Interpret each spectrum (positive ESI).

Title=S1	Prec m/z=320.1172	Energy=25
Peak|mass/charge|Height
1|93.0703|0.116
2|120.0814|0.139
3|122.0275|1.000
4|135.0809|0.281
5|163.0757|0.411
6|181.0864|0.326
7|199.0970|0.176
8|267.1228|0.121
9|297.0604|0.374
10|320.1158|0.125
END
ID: Likely formula C13H21NO6S ([M+H]+, ion C13H22NO6S+). Class: Carboxylic acids and derivatives.
Peak formulas, by exact mass: 320.1158 precursor | 199.0970 C10H15O4+ (loss of C3H7NO2S) | 181.0864 C10H13O3+ (loss of C3H9NO3S) | 163.0757 C10H11O2+ (loss of C3H11NO4S) | 135.0809 C9H11O+ (loss of C4H11NO5S) | 122.0275 C3H8NO2S+ (loss of C10H14O4) | 120.0814 C8H10N+ | 93.0703 C7H9+
Structure candidates for C13H21NO6S [M+H]+, most likely first: NC(CSC(C=CCCCCC(=O)O)CC(=O)O)C(=O)O (in silico) 0.12 | none of these 0.88

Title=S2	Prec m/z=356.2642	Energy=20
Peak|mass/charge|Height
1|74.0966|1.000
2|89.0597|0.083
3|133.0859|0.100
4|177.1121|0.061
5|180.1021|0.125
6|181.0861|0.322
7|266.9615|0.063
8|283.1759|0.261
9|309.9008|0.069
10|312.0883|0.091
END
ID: Tentative composition C16H38NO7+.
Peak formulas, by exact mass: 283.1759 C12H27O7+ (loss of C4H11N) | 181.0861 C10H13O3+ (loss of C6H25NO4) | 180.1021 C10H14NO2+ (loss of C6H24O5) | 177.1121 C8H17O4+ (loss of C8H21NO3) | 133.0859 C6H13O3+ | 89.0597 C4H9O2+

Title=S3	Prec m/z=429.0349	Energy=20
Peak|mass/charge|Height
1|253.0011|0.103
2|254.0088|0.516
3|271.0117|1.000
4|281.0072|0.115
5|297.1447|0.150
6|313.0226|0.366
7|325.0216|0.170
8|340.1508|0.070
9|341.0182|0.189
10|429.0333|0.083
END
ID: Formula candidates: C14H13N4O10S+ (score 0.31, explains 79%).

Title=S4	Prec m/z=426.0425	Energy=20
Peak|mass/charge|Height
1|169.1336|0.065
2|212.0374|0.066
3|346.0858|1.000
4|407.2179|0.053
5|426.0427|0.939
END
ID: Precursor loses SO3 to 346.0858. Fragments with one fitting formula: 169.1336 C9H17N2O+.

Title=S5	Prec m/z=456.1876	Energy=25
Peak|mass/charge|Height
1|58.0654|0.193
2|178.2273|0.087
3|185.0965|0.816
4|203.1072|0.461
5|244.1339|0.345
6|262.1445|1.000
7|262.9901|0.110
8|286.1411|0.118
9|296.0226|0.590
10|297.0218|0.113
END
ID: Fragments with one fitting formula: 58.0654 C3H8N+.

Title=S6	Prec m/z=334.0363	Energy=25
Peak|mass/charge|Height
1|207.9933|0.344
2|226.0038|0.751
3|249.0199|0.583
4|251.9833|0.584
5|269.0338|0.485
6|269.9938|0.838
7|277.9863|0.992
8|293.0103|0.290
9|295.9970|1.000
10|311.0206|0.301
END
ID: Unknown.

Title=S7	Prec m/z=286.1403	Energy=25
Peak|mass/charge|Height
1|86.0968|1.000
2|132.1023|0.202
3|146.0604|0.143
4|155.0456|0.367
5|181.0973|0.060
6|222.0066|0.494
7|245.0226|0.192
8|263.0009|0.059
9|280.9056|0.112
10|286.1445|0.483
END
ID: Tentative composition C12H20N3O5+. Class: Carboxylic acids and derivatives.
Peak formulas, by exact mass: 181.0973 C9H13N2O2+ (loss of C3H7NO3) | 155.0456 C6H7N2O3+ (loss of C6H13NO2) | 146.0604 C9H8NO+ (loss of C3H12N2O4) | 132.1023 C6H14NO2+ (loss of C6H6N2O3) | 86.0968 C5H12N+

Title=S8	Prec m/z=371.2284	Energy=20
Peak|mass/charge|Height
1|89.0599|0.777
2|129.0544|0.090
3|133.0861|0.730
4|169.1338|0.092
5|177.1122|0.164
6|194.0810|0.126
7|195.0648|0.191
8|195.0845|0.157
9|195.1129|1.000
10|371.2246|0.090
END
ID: Fragments with one fitting formula: 169.1338 C9H17N2O+, 133.0861 C6H13O3+, 129.0544 C6H9O3+, 89.0599 C4H9O2+.

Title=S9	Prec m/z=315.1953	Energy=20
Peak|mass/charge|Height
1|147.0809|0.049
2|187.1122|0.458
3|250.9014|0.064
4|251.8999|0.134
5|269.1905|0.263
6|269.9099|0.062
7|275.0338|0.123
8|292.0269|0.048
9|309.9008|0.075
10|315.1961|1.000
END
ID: Tentatively CC(C)c1ccc2c(c1)C(=O)CC1C(C)(C(=O)O)CCCC21C or a related isomer (C20H26O3, [M+H]+). Class: Prenol lipids.
Peak formulas, by exact mass: 315.1961 precursor | 269.1905 C19H25O+ (loss of CH2O2) | 187.1122 C13H15O+ (loss of C7H12O2) | 147.0809 C10H11O+ (loss of C10H16O2)
Structure candidates for C20H26O3 [M+H]+, most likely first: CC(C)c1ccc2c(c1)C(=O)CC1C(C)(C(=O)O)CCCC21C 0.45 | CC(C)c1ccc2c(c1)C(=O)CC1C(C)(OC=O)CCCC21C 0.05 | 12-Oxograndiflorenic acid, C=C1CC23CCC4C(C)(C(=O)O)CCCC4(C)C2=CC(=O)C1C3 0.03 | CC(C)c1ccc2c(c1)C(=O)CC1(C)C(C(=O)O)CCCC21C 0.03 | C=CCOc1ccc2c(c1)C1(C)CCCC(C)(C(=O)O)C1CC2 0.03 | none of these 0.41

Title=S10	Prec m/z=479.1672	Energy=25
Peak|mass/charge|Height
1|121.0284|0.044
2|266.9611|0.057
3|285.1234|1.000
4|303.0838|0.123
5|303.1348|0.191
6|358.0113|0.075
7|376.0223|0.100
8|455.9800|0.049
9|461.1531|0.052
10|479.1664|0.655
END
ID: Precursor loses C6H8O6 to 303.1348. Formula candidates: C23H31N2O5S2+ (score 0.50, explains 48%).

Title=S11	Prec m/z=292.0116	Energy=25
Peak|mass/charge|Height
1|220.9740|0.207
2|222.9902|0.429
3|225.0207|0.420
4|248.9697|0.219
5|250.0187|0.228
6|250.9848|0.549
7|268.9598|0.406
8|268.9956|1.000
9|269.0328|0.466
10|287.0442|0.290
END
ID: Unassigned.

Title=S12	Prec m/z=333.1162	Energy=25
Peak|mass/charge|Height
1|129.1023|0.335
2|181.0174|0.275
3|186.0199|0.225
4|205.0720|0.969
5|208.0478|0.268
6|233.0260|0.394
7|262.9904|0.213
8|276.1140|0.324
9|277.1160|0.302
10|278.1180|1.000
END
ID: Fragments with one fitting formula: 129.1023 C6H13N2O+.

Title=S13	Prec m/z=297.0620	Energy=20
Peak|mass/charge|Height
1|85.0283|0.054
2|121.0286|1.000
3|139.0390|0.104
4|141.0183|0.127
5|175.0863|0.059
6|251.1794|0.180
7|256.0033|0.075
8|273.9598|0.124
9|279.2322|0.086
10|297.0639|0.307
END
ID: Precursor loses C6H8O6 to 121.0286. Fragments with one fitting formula: 141.0183 C6H5O4+, 139.0390 C7H7O3+, 85.0283 C4H5O2+. Formula candidates: C14H9N4O4+ (score 0.35, explains 41%).

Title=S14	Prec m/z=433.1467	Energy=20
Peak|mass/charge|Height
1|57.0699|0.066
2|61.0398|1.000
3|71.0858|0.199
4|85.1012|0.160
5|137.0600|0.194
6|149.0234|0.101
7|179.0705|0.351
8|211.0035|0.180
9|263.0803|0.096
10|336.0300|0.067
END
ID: Fragments with one fitting formula: 137.0600 C8H9O2+, 85.1012 C6H13+, 71.0858 C5H11+, 57.0699 C4H9+.

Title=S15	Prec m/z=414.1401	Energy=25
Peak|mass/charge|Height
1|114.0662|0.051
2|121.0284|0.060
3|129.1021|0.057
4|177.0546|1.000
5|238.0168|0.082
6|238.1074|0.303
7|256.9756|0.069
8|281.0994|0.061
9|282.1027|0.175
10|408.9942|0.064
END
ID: Tentative composition C18H24NO10+.
Peak formulas, by exact mass: 238.1074 C12H16NO4+ (loss of C6H8O6) | 177.0546 C10H9O3+ | 121.0284 C7H5O2+

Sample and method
Study organism: Homo sapiens
Title: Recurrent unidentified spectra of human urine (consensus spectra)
